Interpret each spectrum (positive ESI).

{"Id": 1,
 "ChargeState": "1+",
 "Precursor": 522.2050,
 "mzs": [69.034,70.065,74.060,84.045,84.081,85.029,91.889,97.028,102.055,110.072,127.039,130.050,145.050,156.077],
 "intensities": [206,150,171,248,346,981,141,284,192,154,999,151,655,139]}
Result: Ion formula probably C18H36NO16+. Eluted at 0.3 min.

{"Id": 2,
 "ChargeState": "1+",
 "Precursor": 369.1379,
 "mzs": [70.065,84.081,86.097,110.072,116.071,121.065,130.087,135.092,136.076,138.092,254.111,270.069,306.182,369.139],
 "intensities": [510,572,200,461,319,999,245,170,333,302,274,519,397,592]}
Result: Likely formula C13H22N4O7 ([M+Na]+, ion C13H22N4NaO7+). This ion alone may not settle the call. Eluted at 0.4 min.

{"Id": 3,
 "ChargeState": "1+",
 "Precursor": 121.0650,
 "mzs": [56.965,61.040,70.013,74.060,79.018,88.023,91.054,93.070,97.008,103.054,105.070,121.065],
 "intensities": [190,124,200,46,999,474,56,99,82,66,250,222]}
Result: The ion is C8H9O+. May be an in-source fragment. Eluted at 0.8 min.

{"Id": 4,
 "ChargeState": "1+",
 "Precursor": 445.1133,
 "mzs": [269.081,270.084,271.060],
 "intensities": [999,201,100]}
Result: Likely formula C22H20O10 ([M+H]+, ion C22H21O10+). A better scan would help confirm this. Eluted at 3.3 min.

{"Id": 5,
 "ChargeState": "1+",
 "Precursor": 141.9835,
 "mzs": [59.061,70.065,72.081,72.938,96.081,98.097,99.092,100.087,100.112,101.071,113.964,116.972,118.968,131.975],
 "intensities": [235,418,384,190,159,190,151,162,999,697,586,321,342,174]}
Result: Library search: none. No formula scored well. Eluted at 6.7 min.

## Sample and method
Sample origin: Mus musculus
Mass spectrometer: Q Exactive
Study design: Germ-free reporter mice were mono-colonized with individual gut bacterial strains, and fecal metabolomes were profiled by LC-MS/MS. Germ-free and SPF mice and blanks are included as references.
Sample: treatment: mono-colonized with Enterococcus faecium; material: feces
Project: Mono-Colonized GF Reporter Mice
